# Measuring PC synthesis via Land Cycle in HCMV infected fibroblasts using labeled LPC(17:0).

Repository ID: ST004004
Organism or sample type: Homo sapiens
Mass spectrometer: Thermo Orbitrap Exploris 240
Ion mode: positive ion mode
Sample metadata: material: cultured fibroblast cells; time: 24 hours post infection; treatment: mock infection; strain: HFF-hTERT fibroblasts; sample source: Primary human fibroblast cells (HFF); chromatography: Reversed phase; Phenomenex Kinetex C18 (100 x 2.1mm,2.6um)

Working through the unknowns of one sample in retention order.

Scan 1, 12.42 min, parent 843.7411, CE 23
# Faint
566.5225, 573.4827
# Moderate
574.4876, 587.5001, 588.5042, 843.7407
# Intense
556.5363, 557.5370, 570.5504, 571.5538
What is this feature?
Ion formula C52H100NaO6+; adduct and structure open. This scan alone may not settle the call.

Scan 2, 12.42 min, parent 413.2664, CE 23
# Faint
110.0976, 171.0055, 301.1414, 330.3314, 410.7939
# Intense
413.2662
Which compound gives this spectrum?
Tentatively Diisooctyl phthalate, CC(C)CCCCCOC(=O)c1ccccc1C(=O)OCCCCCC(C)C or a related isomer (C24H38O4, [M+Na]+). Class: Benzene and substituted derivatives. Estimated probability 0.62.
Chance of each structure for C24H38O4 [M+Na]+: Dioctyl Phthalate, CCCCCCCCOC(=O)c1ccccc1C(=O)OCCCCCCCC (0.30); Diisooctyl phthalate, CC(C)CCCCCOC(=O)c1ccccc1C(=O)OCCCCCC(C)C (0.13); CCCCCCC(C)OC(=O)c1ccccc1C(=O)OC(C)CCCCCC (0.04); something else (0.53)

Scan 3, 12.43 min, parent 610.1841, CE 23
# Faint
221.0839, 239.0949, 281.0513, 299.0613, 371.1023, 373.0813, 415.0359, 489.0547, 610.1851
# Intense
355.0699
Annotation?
Reads as siloxane background ion. Estimated probability 0.95.

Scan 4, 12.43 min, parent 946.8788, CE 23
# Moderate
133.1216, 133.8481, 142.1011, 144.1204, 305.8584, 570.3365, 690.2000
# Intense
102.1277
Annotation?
Ion formula probably C60H116NO6+. Some main peaks are unassigned, so the spectrum may be mixed.

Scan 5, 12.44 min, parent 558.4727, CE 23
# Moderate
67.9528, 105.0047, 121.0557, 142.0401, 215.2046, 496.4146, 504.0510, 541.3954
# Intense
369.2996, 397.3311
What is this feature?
Ion formula probably C32H64NO6+.

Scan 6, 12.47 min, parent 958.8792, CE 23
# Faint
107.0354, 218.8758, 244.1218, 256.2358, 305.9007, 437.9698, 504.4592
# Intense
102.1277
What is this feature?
Ion formula probably C61H116NO6+. Estimated probability 0.74.

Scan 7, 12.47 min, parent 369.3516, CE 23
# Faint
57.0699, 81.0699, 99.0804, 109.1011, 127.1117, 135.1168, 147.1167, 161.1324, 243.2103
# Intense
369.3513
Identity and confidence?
Ion formula C27H45+; adduct and structure open. May be an in-source fragment. Estimated probability 1.00.

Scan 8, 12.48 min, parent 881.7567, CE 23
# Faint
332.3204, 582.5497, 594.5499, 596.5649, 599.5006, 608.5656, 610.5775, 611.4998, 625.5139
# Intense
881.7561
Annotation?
Ion formula probably C55H102NaO6+.

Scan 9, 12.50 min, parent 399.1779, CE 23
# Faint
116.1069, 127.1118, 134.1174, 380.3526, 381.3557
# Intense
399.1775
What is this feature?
Ion formula probably C21H28NaO6+. Another ion of the same compound would help confirm this.

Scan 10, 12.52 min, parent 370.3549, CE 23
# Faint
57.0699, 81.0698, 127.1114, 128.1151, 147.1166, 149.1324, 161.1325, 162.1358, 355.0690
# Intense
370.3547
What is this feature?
Ion formula C27H45+; adduct and structure open. The selected precursor is its M+1 isotope peak.

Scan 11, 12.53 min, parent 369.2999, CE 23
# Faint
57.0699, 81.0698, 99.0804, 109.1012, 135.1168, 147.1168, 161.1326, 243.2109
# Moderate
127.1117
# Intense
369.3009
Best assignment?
Ion formula probably C22H41O4+. The spectrum may be mixed.

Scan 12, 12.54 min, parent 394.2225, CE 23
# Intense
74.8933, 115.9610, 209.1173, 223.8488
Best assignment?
Ion formula probably C21H32NO6+.

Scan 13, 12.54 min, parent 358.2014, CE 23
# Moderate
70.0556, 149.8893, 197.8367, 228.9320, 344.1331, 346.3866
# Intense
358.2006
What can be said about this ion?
Ion formula probably C21H28NO4+. This scan alone may not settle the call.

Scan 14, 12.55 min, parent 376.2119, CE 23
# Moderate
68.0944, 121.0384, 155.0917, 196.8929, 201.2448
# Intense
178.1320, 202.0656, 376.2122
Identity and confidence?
Ion formula probably C21H30NO5+. This scan alone may not settle the call. Some main peaks are unassigned, so the spectrum may be mixed.

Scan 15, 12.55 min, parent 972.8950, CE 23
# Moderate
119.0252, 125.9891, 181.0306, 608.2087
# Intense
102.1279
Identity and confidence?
Ion formula probably C62H118NO6+. Some main peaks are unassigned, so the spectrum may be mixed.

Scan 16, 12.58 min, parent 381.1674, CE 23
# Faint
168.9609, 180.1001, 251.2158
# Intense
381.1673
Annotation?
Ion formula probably C21H26NaO5+. Another ion of the same compound would help confirm this.

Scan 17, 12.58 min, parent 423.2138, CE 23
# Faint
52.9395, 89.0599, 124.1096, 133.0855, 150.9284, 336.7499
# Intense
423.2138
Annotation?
Ion formula probably C24H32NaO5+. Another ion of the same compound would help confirm this.

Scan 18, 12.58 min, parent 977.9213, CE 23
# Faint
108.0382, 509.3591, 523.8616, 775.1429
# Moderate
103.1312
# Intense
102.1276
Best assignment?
Ion formula probably C61H121N2O6+. Another ion of the same compound would help confirm this. Estimated probability 0.80.

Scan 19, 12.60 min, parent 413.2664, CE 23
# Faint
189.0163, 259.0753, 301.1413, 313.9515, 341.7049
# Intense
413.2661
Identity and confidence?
Assigned ions: 301.1413 C16H22NaO4+, 189.0163 C8H6NaO4+. Likely Dioctyl Phthalate, CCCCCCCCOC(=O)c1ccccc1C(=O)OCCCCCCCC or a close isomer (C24H38O4, [M+Na]+). Class: Benzene and substituted derivatives. Estimated probability 0.78.
Chance of each structure for C24H38O4 [M+Na]+: Dioctyl Phthalate, CCCCCCCCOC(=O)c1ccccc1C(=O)OCCCCCCCC (0.48); Diisooctyl phthalate, CC(C)CCCCCOC(=O)c1ccccc1C(=O)OCCCCCC(C)C (0.13); CCCCCCC(C)OC(=O)c1ccccc1C(=O)OC(C)CCCCCC (0.03); something else (0.36)

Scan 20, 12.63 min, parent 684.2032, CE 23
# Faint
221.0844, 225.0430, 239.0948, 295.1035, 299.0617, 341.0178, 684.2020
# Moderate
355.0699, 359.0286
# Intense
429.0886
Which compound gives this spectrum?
Reads as siloxane background ion. Estimated probability 0.95.

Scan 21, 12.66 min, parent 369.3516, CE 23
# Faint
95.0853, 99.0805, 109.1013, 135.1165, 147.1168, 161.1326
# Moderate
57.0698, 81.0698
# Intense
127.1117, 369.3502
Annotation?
Ion formula C27H45+; adduct and structure open. This scan alone may not settle the call. The spectrum may be mixed.

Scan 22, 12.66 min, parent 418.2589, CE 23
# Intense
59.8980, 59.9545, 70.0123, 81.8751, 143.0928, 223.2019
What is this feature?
Ion formula probably C24H36NO5+. This scan alone may not settle the call. Some main peaks are unassigned, so the spectrum may be mixed.

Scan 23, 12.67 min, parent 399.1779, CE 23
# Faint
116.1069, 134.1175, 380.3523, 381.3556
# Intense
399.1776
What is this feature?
Ion formula probably C21H28NaO6+. Another ion of the same compound would help confirm this.

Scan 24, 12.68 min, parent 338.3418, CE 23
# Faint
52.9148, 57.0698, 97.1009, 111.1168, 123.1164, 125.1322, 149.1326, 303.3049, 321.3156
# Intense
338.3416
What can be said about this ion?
Fragment formulas: 321.3156 C22H41O+, 303.3049 C22H39+, 57.0698 C4H9+. Tentatively the lipid FA 22:1 amide (C22H43NO, [M+H]+). Estimated probability 0.61.

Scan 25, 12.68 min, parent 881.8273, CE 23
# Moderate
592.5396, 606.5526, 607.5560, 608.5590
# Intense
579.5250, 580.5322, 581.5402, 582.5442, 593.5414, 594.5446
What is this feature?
Ion formula C54H109N2O6+; adduct and structure open. Another ion of the same compound would help confirm this.

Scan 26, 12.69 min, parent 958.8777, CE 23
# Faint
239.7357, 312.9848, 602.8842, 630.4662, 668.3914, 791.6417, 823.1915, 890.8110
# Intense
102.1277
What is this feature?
Ion formula C61H116NO6+; adduct and structure open. This scan alone may not settle the call. Estimated probability 0.91.

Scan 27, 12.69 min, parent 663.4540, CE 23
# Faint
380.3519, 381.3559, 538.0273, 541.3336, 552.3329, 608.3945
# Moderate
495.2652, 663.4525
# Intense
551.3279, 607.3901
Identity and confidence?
Likely Tris(2,4-di-tert-butylphenyl)phosphate, CC(C)(C)c1ccc(OP(=O)(Oc2ccc(C(C)(C)C)cc2C(C)(C)C)Oc2ccc(C(C)(C)C)cc2C(C)(C)C)c(C(C)(C)C)c1 (C42H63O4P, [M+H]+). Class: Organic phosphoric acids and derivatives. Estimated probability 0.78.
Chance of each structure for C42H63O4P [M+H]+: Tris(2,4-di-tert-butylphenyl)phosphate, CC(C)(C)c1ccc(OP(=O)(Oc2ccc(C(C)(C)C)cc2C(C)(C)C)Oc2ccc(C(C)(C)C)cc2C(C)(C)C)c(C(C)(C)C)c1 (0.78); something else (0.22)

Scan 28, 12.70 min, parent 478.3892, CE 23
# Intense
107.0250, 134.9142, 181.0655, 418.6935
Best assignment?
Ion formula probably C29H52NO4+. This scan alone may not settle the call. Some main peaks are unassigned, so the spectrum may be mixed. The spectrum may be mixed.

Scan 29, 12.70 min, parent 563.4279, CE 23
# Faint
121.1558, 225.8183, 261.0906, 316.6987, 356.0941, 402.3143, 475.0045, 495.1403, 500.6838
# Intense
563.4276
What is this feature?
Ion formula probably C32H60NaO6+. Another ion of the same compound would help confirm this.

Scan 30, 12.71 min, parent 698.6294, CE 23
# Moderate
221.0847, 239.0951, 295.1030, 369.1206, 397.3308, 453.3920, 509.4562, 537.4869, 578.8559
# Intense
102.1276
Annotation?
Ion formula C42H84NO6+; adduct and structure open.

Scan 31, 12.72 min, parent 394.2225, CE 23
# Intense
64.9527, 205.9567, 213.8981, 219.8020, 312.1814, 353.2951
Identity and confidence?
Ion formula probably C21H32NO6+. This scan alone may not settle the call.

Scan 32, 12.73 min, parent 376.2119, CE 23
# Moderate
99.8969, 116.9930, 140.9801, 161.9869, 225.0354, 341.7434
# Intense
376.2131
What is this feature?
Ion formula probably C21H30NO5+. This scan alone may not settle the call. Some main peaks are unassigned, so the spectrum may be mixed.

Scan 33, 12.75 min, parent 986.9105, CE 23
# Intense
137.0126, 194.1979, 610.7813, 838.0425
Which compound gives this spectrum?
Ion formula probably C63H120NO6+. Some main peaks are unassigned, so the spectrum may be mixed.

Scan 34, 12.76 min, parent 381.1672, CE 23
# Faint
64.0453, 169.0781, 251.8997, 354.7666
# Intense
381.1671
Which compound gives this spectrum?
Ion formula probably C21H26NaO5+. Another ion of the same compound would help confirm this.
